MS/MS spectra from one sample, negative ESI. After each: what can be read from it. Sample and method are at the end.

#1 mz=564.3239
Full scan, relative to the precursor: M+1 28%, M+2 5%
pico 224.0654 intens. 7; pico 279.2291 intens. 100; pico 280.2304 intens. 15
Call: Tentatively the lipid LPC 18:2 (C26H50NO7P, [M+HCOO]-). Retention 8.6 min. CE 43.
Peak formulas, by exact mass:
  279.2291 = C18H31O2-

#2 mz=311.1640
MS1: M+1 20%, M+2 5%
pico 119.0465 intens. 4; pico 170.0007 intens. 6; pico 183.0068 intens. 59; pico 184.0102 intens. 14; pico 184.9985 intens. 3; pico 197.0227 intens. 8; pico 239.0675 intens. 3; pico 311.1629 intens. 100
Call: Ion formula probably C20H23O3-. This scan alone may not settle the call. Retention 8.9 min. CE 22.

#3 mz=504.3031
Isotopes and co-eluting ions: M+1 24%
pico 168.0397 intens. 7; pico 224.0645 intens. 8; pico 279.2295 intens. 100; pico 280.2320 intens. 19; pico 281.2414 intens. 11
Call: C25H47NO7P-; most likely C25H48NO7P as [M-H]-. No structure assigned. Class: Glycerophospholipids. This scan alone may not settle the call. Retention 8.8 min. CE 38.
Peak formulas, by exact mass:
  279.2295 = C18H31O2-
Possible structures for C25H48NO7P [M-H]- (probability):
  CCCCCC=CCC=CCCCCCCCC(=O)OCC(O)COP(=O)(O)OCCN(C)C (in silico): 11%
  CCCCCC=CCC=CCCCCCCCC(=O)OC(CO)COP(=O)(O)OCCN(C)C: 11%
  something else: 78%

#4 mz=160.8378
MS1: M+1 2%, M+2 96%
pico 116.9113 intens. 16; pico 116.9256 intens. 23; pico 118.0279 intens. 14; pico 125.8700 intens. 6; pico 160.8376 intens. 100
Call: Reads as inorganic or metal-containing ion. Retention 8.3 min. CE 10.4.

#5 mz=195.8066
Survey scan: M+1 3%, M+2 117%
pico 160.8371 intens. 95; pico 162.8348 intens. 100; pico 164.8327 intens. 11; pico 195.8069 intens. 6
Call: Reads as inorganic or metal-containing ion. Retention 8.4 min. CE 13.2.

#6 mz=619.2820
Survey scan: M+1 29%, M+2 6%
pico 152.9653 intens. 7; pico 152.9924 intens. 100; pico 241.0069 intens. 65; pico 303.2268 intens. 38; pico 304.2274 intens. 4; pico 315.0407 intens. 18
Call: The ion is C29H48O12P-. This scan alone may not settle the call. Retention 8.9 min. CE 47.

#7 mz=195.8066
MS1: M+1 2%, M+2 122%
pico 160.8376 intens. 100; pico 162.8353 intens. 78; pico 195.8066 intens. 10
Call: Reads as inorganic or metal-containing ion. Retention 8.6 min. CE 13.2.

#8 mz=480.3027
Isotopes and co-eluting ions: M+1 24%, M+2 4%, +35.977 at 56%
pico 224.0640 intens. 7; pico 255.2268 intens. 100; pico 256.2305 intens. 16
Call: Ion formula probably C23H47NO7P-. Retention 8.4 min. CE 36.

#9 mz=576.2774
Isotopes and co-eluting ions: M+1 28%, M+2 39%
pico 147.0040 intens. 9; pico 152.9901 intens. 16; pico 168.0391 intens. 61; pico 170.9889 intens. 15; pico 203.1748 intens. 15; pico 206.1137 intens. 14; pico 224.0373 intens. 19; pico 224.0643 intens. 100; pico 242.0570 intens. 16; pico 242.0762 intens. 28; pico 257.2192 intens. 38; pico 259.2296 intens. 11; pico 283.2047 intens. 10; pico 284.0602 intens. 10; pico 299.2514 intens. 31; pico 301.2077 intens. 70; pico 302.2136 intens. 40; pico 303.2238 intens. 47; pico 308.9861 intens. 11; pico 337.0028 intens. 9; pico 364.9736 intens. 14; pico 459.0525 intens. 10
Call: Ion formula probably C26H49ClNNaO7P-. This ion alone may not settle the call. Retention 8.2 min. CE 44.
Peak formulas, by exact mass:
  206.1137 = C10H17NNaO2-
  224.0643 = C5H16NNaO5P-
  259.2296 = C18H29N-•
  283.2047 = C20H27O-

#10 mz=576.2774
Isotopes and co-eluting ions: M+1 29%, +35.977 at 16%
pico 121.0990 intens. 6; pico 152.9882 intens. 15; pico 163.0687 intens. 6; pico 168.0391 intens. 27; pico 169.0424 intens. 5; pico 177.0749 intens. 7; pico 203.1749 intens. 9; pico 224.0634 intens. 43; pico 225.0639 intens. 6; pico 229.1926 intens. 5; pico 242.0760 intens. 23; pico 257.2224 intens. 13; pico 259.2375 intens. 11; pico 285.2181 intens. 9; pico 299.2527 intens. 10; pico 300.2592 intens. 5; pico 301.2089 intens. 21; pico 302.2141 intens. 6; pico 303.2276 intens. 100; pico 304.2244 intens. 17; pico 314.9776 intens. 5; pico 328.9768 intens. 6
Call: Ion formula probably C26H49ClNNaO7P-. This ion alone may not settle the call. Retention 8.4 min. CE 44.
Peak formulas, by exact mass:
  285.2181 = C18H30NaO-
  303.2276 = C18H32NaO2-

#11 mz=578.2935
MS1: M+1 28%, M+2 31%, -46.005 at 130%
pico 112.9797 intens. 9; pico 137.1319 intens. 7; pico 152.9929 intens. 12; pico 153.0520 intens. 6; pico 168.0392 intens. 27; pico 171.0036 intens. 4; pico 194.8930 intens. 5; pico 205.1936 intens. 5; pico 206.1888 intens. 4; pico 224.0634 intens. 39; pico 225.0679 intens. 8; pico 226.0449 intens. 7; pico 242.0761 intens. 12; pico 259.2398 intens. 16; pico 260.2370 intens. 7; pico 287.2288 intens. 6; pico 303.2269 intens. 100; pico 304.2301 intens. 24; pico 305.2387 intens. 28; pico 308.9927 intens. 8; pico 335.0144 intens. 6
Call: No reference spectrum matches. Formula: undetermined. Retention 8.7 min. CE 43.8.

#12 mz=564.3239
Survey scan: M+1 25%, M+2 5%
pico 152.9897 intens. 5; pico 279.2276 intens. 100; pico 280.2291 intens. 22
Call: Ion formula probably C27H51NO9P-. Much of the strong signal is not assigned to this ion. Retention 8.3 min. CE 43.

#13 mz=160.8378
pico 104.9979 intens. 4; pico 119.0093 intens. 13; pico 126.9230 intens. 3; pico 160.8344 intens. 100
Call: Reads as inorganic or metal-containing ion. This scan alone may not settle the call. Retention 8.1 min. CE 10.4.

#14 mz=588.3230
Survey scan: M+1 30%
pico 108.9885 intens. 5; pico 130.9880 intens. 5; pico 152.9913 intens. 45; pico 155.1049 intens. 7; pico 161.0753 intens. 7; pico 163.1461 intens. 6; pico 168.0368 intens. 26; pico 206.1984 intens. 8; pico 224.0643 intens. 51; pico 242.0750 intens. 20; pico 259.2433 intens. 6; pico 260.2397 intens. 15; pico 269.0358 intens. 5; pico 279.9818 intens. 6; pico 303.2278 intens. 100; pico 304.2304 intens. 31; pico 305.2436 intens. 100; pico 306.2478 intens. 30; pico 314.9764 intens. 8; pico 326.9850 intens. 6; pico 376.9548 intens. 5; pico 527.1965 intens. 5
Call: Ion formula probably C27H52NNaO9P-. This ion alone may not settle the call. Retention 8.9 min. CE 44.6.
Peak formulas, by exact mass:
  152.9913 = CH7NaO5P-
  155.1049 = C7H16NaO2-
  224.0643 = C5H16NNaO5P-
  279.9818 = C5H8NNaO9P-
  303.2278 = C18H32NaO2-
  305.2436 = C18H34NaO2-

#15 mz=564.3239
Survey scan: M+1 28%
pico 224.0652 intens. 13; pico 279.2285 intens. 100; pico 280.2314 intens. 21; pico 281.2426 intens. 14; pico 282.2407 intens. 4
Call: Ion formula probably C27H51NO9P-. Much of the strong signal is not assigned to this ion. Retention 8.8 min. CE 43.

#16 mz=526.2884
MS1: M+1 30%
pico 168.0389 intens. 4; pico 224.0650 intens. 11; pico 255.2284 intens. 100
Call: The ion is C25H46NNaO7P-. This ion alone may not settle the call. Much of the strong signal is not assigned to this ion. Retention 8.8 min. CE 40.

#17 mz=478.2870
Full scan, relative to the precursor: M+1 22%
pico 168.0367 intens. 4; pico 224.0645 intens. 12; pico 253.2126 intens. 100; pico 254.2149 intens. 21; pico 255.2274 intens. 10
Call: C23H45NO7P-; most likely C23H46NO7P as [M-H]-. No structure assigned. Much of the strong signal is not assigned to this ion. Retention 8.2 min. CE 35.8.

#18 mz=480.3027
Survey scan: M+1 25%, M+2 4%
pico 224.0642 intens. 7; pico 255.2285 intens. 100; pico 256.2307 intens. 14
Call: Ion formula probably C23H47NO7P-. Much of the strong signal is not assigned to this ion. Retention 8.7 min. CE 36.

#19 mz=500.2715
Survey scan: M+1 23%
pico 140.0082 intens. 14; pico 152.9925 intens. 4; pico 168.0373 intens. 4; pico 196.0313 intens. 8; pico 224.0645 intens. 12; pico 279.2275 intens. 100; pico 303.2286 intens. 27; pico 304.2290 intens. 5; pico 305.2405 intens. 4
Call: Tentatively the lipid LPE 18:1 (C23H46NO7P, [M+Na-2H]-). This ion alone may not settle the call. Retention 8.6 min. CE 38.
Peak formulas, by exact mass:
  152.9925 = CH7NaO5P-
  224.0645 = C5H16NNaO5P-
  279.2275 = C16H32NaO2-

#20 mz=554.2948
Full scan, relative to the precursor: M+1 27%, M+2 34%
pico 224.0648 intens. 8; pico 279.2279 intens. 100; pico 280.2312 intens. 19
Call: Ion formula probably C26H50ClNO7P-. This scan alone may not settle the call. Much of the strong signal is not assigned to this ion. Retention 8.4 min. CE 42.

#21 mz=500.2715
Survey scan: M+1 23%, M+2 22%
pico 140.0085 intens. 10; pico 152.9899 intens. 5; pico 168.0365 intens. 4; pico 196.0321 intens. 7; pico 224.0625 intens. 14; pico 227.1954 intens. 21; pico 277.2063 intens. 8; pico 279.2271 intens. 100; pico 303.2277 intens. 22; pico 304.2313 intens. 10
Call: Tentatively the lipid LPE 18:1 (C23H46NO7P, [M+Na-2H]-). This ion alone may not settle the call. Retention 8.5 min. CE 38.
Peak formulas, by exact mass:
  279.2271 = C16H32NaO2-
  303.2277 = C18H32NaO2-

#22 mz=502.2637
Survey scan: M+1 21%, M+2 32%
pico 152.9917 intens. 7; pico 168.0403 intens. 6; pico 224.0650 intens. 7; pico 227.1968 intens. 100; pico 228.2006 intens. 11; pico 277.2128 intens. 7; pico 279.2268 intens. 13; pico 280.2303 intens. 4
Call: Ion formula probably C22H46ClNO7P-. This scan alone may not settle the call. Much of the strong signal is not assigned to this ion. Retention 8.2 min. CE 38.

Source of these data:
Sample origin: Homo sapiens
Mass spectrometer: Agilent 6550 QTOF
Material: follicular fluid
Clinical group: unexplained infertility
Method: RPLC negative mode
This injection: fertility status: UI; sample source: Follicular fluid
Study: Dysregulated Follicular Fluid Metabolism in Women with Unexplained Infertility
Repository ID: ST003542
